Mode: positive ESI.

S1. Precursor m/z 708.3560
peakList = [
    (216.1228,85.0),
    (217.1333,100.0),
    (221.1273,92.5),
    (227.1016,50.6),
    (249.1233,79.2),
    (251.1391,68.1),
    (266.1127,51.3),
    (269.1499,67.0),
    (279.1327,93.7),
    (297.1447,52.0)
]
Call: Not annotated. Eluted at 255 s.

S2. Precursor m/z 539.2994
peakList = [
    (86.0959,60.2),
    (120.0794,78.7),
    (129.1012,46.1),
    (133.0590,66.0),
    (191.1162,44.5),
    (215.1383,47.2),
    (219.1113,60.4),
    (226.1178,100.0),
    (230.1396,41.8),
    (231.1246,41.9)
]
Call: Fragments with one fitting formula: 86.0959 C5H12N+. Often a marker: 86.0959 (leucine or isoleucine immonium); isomers are possible. Eluted at 256 s.

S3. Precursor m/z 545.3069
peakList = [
    (130.0639,9.3,"C9H8N+"),
    (159.0905,100.0,"C10H11N2+"),
    (160.0935,10.4),
    (170.0590,40.6,"C11H8NO+"),
    (187.0856,21.2,"C11H11N2O+"),
    (204.1120,32.1,"C11H14N3O+"),
    (215.1180,9.7,"C13H15N2O+"),
    (287.1496,7.1,"C15H19N4O2+"),
    (298.1177,29.7,"C16H16N3O3+"),
    (315.1440,36.3,"C16H19N4O3+")
]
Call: C27H41N6O6+; most likely C27H40N6O6 as [M+H]+. No structure assigned. Eluted at 258 s.
Chance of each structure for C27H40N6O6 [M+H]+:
CC(C)CC(NC(=O)C(NC(=O)C(CCC(N)=O)NC(=O)C(N)Cc1c[nH]c2ccccc12)C(C)C)C(=O)O (in silico) 12%
CCC(C)C(NC(=O)C(NC(=O)C(CCC(N)=O)NC(=O)C(N)Cc1c[nH]c2ccccc12)C(C)C)C(=O)O (in silico) 7%
something else 81%

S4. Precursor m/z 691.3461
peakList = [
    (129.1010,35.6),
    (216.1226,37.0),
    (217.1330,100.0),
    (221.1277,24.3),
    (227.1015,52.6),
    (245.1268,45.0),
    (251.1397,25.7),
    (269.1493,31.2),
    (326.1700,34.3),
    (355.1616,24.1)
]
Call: Unassigned. Eluted at 259 s.

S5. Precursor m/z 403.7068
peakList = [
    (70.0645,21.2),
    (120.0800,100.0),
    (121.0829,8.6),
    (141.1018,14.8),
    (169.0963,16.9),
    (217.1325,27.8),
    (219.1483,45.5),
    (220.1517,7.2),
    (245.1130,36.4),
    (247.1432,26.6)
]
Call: Fragments with one fitting formula: 120.0800 C8H10N+, 70.0645 C4H8N+. Often a marker: 120.0800 (phenylalanine immonium), 70.0645 (proline immonium); isomers are possible. Eluted at 260 s.

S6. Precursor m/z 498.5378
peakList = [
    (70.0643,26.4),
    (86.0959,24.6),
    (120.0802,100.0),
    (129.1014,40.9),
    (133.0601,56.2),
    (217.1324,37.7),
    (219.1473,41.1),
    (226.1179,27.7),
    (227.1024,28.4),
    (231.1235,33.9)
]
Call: Fragments with one fitting formula: 120.0802 C8H10N+, 86.0959 C5H12N+, 70.0643 C4H8N+. Often a marker: 120.0802 (phenylalanine immonium), 86.0959 (leucine or isoleucine immonium), 70.0643 (proline immonium); isomers are possible. Eluted at 266 s.

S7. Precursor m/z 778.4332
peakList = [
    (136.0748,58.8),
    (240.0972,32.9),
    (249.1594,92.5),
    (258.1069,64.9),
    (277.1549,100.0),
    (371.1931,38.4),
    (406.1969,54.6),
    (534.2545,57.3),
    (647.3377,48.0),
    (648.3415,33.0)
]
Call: No confident match or formula. Eluted at 267 s.

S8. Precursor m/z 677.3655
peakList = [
    (120.0800,31.4,"C8H10N+"),
    (169.0963,31.0,"C8H13N2O2+"),
    (217.1333,92.9,"C13H17N2O+"),
    (219.1485,30.0,"C13H19N2O+"),
    (245.1278,100.0,"C14H17N2O2+"),
    (247.1440,31.9,"C14H19N2O2+"),
    (263.1380,26.8,"C14H19N2O3+"),
    (316.1656,23.0),
    (360.1911,67.7,"C19H26N3O4+"),
    (431.2284,23.3)
]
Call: Likely CC(NC(=O)C(NC(=O)C(N)Cc1ccccc1)C(C)C)C(=O)N1CCCC1C(=O)NC(Cc1ccccc1)C(=O)N1CCCC1C(=O)O or a close isomer (C36H48N6O7, [M+H]+). Likely class: Polypeptides. Eluted at 269 s.
Chance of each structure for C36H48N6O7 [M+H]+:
CC(NC(=O)C(NC(=O)C(N)Cc1ccccc1)C(C)C)C(=O)N1CCCC1C(=O)NC(Cc1ccccc1)C(=O)N1CCCC1C(=O)O 76%
something else 24%

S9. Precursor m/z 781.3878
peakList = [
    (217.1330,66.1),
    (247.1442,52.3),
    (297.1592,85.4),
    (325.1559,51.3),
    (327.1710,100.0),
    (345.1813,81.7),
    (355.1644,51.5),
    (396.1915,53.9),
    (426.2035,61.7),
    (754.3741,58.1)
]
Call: Mass differences fit HCN to 754.3741. Eluted at 273 s.

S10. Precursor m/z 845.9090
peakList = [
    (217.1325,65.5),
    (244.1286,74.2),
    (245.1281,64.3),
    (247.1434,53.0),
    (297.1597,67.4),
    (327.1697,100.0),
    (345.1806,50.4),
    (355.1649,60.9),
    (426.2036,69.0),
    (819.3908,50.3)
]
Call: Unknown. Eluted at 274 s.

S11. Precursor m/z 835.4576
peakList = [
    (221.0919,83.0,"C11H13N2O3+"),
    (243.1336,53.6),
    (258.1081,52.2),
    (334.1757,100.0),
    (371.1917,72.3),
    (463.2194,63.3),
    (473.2762,95.1),
    (591.2780,54.7),
    (704.3585,85.2),
    (835.4565,51.6,"precursor")
]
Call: C39H63N8O12+; most likely C39H62N8O12 as [M+H]+. No structure assigned. Eluted at 276 s.

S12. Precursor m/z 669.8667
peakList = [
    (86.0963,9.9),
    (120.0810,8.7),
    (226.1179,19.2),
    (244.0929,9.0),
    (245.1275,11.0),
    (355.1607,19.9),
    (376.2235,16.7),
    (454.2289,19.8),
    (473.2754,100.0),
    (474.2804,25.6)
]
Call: Fragments with one fitting formula: 120.0810 C8H10N+, 86.0963 C5H12N+. Eluted at 278 s.

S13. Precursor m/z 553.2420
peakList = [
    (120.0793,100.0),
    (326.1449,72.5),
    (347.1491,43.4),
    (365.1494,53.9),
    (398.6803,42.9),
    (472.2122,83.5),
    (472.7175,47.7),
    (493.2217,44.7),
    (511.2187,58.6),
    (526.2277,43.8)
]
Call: Formula candidates: C25H38N4O8P+ (81% of fragment height). Mass differences fit HCN to 526.2277. Eluted at 283 s.

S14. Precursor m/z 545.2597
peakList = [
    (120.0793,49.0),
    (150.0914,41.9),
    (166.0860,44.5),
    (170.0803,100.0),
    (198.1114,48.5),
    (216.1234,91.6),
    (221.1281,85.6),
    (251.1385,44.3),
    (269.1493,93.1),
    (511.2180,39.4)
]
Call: Fragments with one fitting formula: 150.0914 C9H12NO+. Eluted at 283 s.

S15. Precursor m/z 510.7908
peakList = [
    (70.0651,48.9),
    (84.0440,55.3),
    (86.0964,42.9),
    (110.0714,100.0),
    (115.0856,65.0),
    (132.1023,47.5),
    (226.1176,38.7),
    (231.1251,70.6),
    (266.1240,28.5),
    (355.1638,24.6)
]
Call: Fragments with one fitting formula: 132.1023 C6H14NO2+, 115.0856 C5H11N2O+, 86.0964 C5H12N+, 84.0440 C4H6NO+, 70.0651 C4H8N+. Often a marker: 86.0964 (leucine or isoleucine immonium), 84.0440 (glutamate or glutamine fragment), 70.0651 (proline immonium); isomers are possible. Eluted at 283 s.

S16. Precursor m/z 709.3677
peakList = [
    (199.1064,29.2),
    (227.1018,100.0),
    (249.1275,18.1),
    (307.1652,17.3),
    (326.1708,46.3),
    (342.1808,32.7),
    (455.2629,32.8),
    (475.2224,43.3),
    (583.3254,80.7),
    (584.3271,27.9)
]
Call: Unassigned. Eluted at 285 s.

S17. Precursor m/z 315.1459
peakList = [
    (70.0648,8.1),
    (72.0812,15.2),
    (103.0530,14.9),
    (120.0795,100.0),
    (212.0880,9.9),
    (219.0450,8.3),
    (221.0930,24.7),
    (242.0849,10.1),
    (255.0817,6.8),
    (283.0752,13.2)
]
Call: Formula candidates: C16H19N4O3+ (59% of fragment height). Fragments with one fitting formula: 120.0795 C8H10N+, 72.0812 C4H10N+, 70.0648 C4H8N+. Often a marker: 120.0795 (phenylalanine immonium); isomers are possible. Eluted at 286 s.

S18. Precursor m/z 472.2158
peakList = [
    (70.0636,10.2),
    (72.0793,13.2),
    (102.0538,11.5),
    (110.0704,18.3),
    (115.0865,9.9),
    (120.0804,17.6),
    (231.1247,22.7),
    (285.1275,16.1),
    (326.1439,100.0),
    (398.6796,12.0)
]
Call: Fragments with one fitting formula: 120.0804 C8H10N+, 115.0865 C5H11N2O+, 102.0538 C4H8NO2+, 72.0793 C4H10N+. Often a marker: 120.0804 (phenylalanine immonium); isomers are possible. Eluted at 286 s.

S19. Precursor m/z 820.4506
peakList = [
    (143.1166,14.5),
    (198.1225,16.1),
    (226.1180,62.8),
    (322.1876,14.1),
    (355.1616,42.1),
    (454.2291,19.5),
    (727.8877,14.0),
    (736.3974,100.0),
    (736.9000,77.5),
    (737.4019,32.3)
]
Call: Unassigned. Eluted at 288 s.

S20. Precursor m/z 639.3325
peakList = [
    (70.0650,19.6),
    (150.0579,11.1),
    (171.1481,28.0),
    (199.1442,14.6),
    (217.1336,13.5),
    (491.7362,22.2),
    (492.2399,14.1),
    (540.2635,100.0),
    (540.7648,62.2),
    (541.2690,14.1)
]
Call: Fragments with one fitting formula: 70.0650 C4H8N+. Often a marker: 70.0650 (proline immonium); isomers are possible. Eluted at 289 s.

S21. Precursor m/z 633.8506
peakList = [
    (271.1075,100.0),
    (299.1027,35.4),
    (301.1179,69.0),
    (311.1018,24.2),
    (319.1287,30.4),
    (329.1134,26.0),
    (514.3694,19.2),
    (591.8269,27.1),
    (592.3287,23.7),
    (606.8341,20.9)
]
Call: Mass differences fit HCN to 606.8341. Eluted at 290 s.

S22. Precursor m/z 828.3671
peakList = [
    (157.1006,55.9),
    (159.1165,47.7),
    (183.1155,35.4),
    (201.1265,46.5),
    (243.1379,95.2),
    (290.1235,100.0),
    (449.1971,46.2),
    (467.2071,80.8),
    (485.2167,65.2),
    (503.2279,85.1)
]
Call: Fragments with one fitting formula: 159.1165 C12H15+, 157.1006 C12H13+. Eluted at 295 s.

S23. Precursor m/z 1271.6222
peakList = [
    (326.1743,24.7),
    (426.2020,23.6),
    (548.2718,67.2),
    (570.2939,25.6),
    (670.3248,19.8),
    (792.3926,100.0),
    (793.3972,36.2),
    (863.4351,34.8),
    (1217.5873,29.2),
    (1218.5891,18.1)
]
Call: Mass differences fit 3 H2O to 1217.5873. Eluted at 296 s.

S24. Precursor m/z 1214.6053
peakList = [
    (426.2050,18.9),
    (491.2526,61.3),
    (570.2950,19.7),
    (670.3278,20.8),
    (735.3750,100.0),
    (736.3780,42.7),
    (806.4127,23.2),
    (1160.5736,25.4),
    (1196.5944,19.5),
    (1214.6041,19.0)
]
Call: Mass differences fit H2O to 1196.5944, 3 H2O to 1160.5736. Eluted at 297 s.

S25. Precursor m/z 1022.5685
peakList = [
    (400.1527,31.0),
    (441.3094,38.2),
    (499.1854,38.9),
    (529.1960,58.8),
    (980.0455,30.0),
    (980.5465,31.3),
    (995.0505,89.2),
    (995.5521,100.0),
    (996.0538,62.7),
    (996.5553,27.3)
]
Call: Mass differences fit HCN to 995.5521. Eluted at 297 s.

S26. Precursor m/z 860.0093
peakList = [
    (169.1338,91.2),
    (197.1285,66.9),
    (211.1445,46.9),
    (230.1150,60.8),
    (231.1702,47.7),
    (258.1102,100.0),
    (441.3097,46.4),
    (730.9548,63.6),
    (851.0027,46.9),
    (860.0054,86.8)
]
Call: Fragments with one fitting formula: 169.1338 C9H17N2O+. Eluted at 297 s.

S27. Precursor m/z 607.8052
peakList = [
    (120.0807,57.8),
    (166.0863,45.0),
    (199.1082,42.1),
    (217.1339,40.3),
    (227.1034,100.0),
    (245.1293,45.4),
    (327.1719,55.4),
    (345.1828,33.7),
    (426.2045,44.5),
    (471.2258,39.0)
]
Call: Fragments with one fitting formula: 166.0863 C9H12NO2+, 120.0807 C8H10N+. Often a marker: 120.0807 (phenylalanine immonium); isomers are possible. Eluted at 298 s.

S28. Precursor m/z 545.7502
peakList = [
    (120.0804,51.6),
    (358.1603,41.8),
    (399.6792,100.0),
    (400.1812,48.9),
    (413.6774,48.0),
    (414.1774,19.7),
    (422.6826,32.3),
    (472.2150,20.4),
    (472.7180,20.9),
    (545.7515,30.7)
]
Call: Fragments with one fitting formula: 120.0804 C8H10N+. Often a marker: 120.0804 (phenylalanine immonium); isomers are possible. Eluted at 304 s.

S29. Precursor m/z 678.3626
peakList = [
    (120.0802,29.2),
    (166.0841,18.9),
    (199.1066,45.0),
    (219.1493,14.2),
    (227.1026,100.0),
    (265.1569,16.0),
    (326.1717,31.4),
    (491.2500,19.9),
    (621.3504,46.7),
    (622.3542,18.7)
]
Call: Fragments with one fitting formula: 120.0802 C8H10N+. Often a marker: 120.0802 (phenylalanine immonium); isomers are possible. Eluted at 305 s.

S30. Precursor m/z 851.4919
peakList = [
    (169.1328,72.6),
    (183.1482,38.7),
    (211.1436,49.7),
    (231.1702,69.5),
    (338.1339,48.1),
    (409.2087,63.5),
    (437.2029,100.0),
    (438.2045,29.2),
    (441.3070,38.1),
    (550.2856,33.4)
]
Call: No annotation. Eluted at 314 s.

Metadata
Source given for the study: food metagenome
Instrument: maXis
Preparation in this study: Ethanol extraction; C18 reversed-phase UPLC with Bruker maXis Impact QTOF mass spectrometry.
Extract: ethanol
Material: food
Method: C18 RP-UPLC, Bruker maXis Impact QTOF
Study: ONR - Human Diet - QTOF
MassIVE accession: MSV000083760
